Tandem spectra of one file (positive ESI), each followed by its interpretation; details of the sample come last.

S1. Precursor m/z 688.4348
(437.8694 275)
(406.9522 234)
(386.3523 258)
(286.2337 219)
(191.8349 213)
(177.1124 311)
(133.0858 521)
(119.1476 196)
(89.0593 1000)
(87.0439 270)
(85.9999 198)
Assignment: Unknown. The spectrum may be mixed. Elutes at 8.0 min. CE 35.

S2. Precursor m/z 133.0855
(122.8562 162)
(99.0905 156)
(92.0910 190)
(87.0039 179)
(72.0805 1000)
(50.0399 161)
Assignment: Tentative composition C6H13O3+. Much of the strong signal is not assigned to this ion. Elutes at 7.8 min. CE 35.

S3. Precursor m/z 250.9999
(198.9917 211)
(98.9838 843)
(92.0192 198)
(83.1149 198)
(82.8738 195)
(59.0490 1000) (C3H7O+ (C3H7Cl2O3P lost))
Assignment: Tentative composition C6H14Cl2O4P+. Confidence 0.52. The spectrum may be mixed. Elutes at 8.1 min. CE 35.
Candidates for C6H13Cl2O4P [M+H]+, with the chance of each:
0.43 Bis-(1-chloro-2-propyl) phosphate, CC(CCl)OP(=O)(O)OC(C)CCl
0.57 none of these

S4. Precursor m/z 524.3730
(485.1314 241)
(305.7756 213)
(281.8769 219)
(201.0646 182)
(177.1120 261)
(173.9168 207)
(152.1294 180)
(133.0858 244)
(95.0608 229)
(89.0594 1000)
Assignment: Unknown. Elutes at 7.9 min. CE 35.

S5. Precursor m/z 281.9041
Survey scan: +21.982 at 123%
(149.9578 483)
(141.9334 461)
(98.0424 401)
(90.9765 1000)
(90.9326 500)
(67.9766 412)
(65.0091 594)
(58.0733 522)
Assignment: Reads as inorganic or metal-containing ion. Confidence 0.65. Elutes at 8.0 min. CE 35.

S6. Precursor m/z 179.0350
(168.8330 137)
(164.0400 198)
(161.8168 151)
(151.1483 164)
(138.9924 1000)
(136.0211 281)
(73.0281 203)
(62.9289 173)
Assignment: Unknown. The spectrum may be mixed. Elutes at 8.2 min. CE 35.

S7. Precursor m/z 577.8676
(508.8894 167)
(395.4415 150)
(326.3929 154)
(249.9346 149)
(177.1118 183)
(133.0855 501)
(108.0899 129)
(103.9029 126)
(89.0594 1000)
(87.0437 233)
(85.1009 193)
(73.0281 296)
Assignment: Unknown. The spectrum may be mixed. Elutes at 7.9 min. CE 35.

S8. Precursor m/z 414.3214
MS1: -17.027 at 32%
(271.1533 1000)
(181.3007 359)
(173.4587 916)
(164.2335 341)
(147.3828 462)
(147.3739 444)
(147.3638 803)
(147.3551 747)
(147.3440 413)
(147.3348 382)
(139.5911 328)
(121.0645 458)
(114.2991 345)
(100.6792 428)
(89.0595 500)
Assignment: Tentative composition C23H44NO5+. Much of the strong signal is not assigned to this ion. Elutes at 8.0 min. CE 35.

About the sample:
Instrument: Obitrap ID-X Tribrid
Sample: method: HILIC, positive ESI, metabolomics; run type: blank
Study: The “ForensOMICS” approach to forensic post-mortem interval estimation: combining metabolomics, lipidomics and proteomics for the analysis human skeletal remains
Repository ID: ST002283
